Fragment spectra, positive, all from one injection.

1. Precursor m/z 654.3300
337.0228 13 C11H15O8P2+
393.0876 21 C15H23O8P2+
394.0879 4
469.1204 4
525.1753 22
526.1822 6
581.2415 100 C29H43O8P2+ loss of C4H11N
582.2455 36
583.2455 6
637.3024 66 C33H51O8P2+ loss of NH3
638.3082 22
639.3128 5
Best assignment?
Ion formula probably C33H54NO8P2+. The call may need more than this one scan. Retention 8.8 min.
Candidates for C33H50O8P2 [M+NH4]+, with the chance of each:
- CC(C)(C)c1ccc(OP2(=O)OCC3(CO2)COP(=O)(Oc2ccc(C(C)(C)C)cc2C(C)(C)C)OC3)c(C(C)(C)C)c1: 0.34
- none of these: 0.66

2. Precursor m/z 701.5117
155.0142 5
183.0419 7 C5H12O5P+
239.2348 11
263.2374 5 C18H31O+
313.2753 8 C19H37O3+
337.2701 10
575.5020 100 C37H67O4+
576.5050 43
577.5110 8
Best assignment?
Tentatively 1-palmitoyl-2-linoleoyl-glycero-3-phosphoethanol, CCCCCC=CCC=CCCCCCCCC(=O)OC(COC(=O)CCCCCCCCCCCCCCC)COP(=O)(O)OCC or a related isomer (C39H73O8P, [M+H]+). Class: Glycerophospholipids. Retention 9.0 min.
Candidates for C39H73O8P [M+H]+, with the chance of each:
- 1-palmitoyl-2-linoleoyl-glycero-3-phosphoethanol, CCCCCC=CCC=CCCCCCCCC(=O)OC(COC(=O)CCCCCCCCCCCCCCC)COP(=O)(O)OCC: 0.55
- CCCCCC=CCC=CCCCCCCCC(=O)OCC(COP(=O)(O)OCC)OC(=O)CCCCCCCCCCCCCCC: 0.13
- CCCCCC=CCC=CCCCCCCCC(=O)OC(COC(=O)C(C)CCCCCCCCCCCCC)COP(=O)(O)OCC: 0.03
- none of these: 0.29

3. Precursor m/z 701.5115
109.1002 5 C8H13+
133.1015 4
183.0408 8 C5H12O5P+
239.2392 9
245.2239 5
263.2377 11 C18H31O+
313.2745 18 C19H37O3+
337.2715 5 C21H37O3+
575.5019 100 C37H67O4+
576.5044 50
577.5042 12
698.9531 4
What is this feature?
Tentatively 1-palmitoyl-2-linoleoyl-glycero-3-phosphoethanol, CCCCCC=CCC=CCCCCCCCC(=O)OC(COC(=O)CCCCCCCCCCCCCCC)COP(=O)(O)OCC or a related isomer (C39H73O8P, [M+H]+). Class: Glycerophospholipids. Retention 9.6 min.
Candidates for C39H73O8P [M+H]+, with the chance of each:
- 1-palmitoyl-2-linoleoyl-glycero-3-phosphoethanol, CCCCCC=CCC=CCCCCCCCC(=O)OC(COC(=O)CCCCCCCCCCCCCCC)COP(=O)(O)OCC: 0.55
- CCCCCC=CCC=CCCCCCCCC(=O)OCC(COP(=O)(O)OCC)OC(=O)CCCCCCCCCCCCCCC: 0.13
- CCCCCC=CCC=CCCCCCCCC(=O)OC(COC(=O)C(C)CCCCCCCCCCCCC)COP(=O)(O)OCC: 0.03
- none of these: 0.29

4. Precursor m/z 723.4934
148.9973 100 C2H7NaO4P+
167.0088 6 C2H9NaO5P+
443.2552 4
467.2488 10
468.2600 4
575.5025 21
576.5063 18
595.4731 4
597.4833 52
598.4917 24 C37H67NaO4+•
599.4908 9
601.5088 3
615.4943 7
721.4736 4
723.4908 64 C39H73NaO8P+ (precursor)
What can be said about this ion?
Tentatively CCCCCC=CCC=CCCCCCCCC(=O)OCC(COP(=O)(O)OCC)OC(=O)CCCCCCCCCCCCCCC or a related isomer (C39H73O8P, [M+Na]+). Class: Glycerophospholipids. Retention 9.8 min.
Candidates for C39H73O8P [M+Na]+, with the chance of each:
- 1-palmitoyl-2-linoleoyl-glycero-3-phosphoethanol, CCCCCC=CCC=CCCCCCCCC(=O)OC(COC(=O)CCCCCCCCCCCCCCC)COP(=O)(O)OCC: 0.30
- CCCCCC=CCC=CCCCCCCCC(=O)OCC(COP(=O)(O)OCC)OC(=O)CCCCCCCCCCCCCCC: 0.20
- CCCCCC=CCC=CCCCCCCCC(=O)OC(COC(=O)C(C)CCCCCCCCCCCCC)COP(=O)(O)OCC: 0.04
- none of these: 0.46

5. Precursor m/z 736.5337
164.0054 5
306.2831 3
337.2762 5 C24H35N+•
597.4896 3 C39H65O4+
736.5334 100 C40H75NNaO9+ (precursor)
What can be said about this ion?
Ion formula probably C40H75NNaO9+. Class: Sphingolipids. A better scan would help confirm this. Retention 9.9 min.

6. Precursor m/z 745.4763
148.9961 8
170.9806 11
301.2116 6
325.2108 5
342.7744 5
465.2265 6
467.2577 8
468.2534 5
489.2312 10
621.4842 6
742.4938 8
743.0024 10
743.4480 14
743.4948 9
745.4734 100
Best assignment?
The ion is C41H71NaO8P+. A better scan would help confirm this. Retention 10.0 min.

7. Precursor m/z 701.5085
95.0845 5 C7H11+
109.1001 8
123.1176 7 C9H15+
127.0154 4 C2H8O4P+
183.0411 14 C5H12O5P+
263.2371 7 C18H31O+
313.2747 14 C19H37O3+
337.2717 10 C21H37O3+
575.5032 100 C37H67O4+
576.5083 54 C37H68O4+•
577.5076 9
What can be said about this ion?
Tentatively 1-palmitoyl-2-linoleoyl-glycero-3-phosphoethanol, CCCCCC=CCC=CCCCCCCCC(=O)OC(COC(=O)CCCCCCCCCCCCCCC)COP(=O)(O)OCC or a related isomer (C39H73O8P, [M+H]+). Class: Glycerophospholipids. Retention 10.1 min.
Candidates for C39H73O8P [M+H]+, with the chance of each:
- 1-palmitoyl-2-linoleoyl-glycero-3-phosphoethanol, CCCCCC=CCC=CCCCCCCCC(=O)OC(COC(=O)CCCCCCCCCCCCCCC)COP(=O)(O)OCC: 0.55
- CCCCCC=CCC=CCCCCCCCC(=O)OCC(COP(=O)(O)OCC)OC(=O)CCCCCCCCCCCCCCC: 0.13
- CCCCCC=CCC=CCCCCCCCC(=O)OC(COC(=O)C(C)CCCCCCCCCCCCC)COP(=O)(O)OCC: 0.03
- none of these: 0.29

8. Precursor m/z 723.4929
67.0562 3
123.1190 4
148.9978 100 C2H7NaO4P+
167.0111 5
256.8157 4
443.2507 7 C21H41NaO6P+
467.2507 11 C23H41NaO6P+
468.2576 4
575.5026 41
576.5057 18
577.5073 8
597.4822 65
598.4899 36 C37H67NaO4+•
599.4987 14 C37H68NaO4+
600.5158 6
720.4838 4
721.4758 6
723.4904 87 C39H73NaO8P+ (precursor)
What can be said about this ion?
Tentatively CCCCCC=CCC=CCCCCCCCC(=O)OCC(COP(=O)(O)OCC)OC(=O)CCCCCCCCCCCCCCC or a related isomer (C39H73O8P, [M+Na]+). Class: Glycerophospholipids. Retention 10.4 min.
Candidates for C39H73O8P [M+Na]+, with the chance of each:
- 1-palmitoyl-2-linoleoyl-glycero-3-phosphoethanol, CCCCCC=CCC=CCCCCCCCC(=O)OC(COC(=O)CCCCCCCCCCCCCCC)COP(=O)(O)OCC: 0.30
- CCCCCC=CCC=CCCCCCCCC(=O)OCC(COP(=O)(O)OCC)OC(=O)CCCCCCCCCCCCCCC: 0.20
- CCCCCC=CCC=CCCCCCCCC(=O)OC(COC(=O)C(C)CCCCCCCCCCCCC)COP(=O)(O)OCC: 0.04
- none of these: 0.46

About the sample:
Source given for the study: food metagenome
Instrument: maXis
Sample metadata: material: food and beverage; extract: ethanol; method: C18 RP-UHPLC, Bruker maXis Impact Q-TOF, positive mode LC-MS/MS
Data set: Global Foodomics dataset 3500
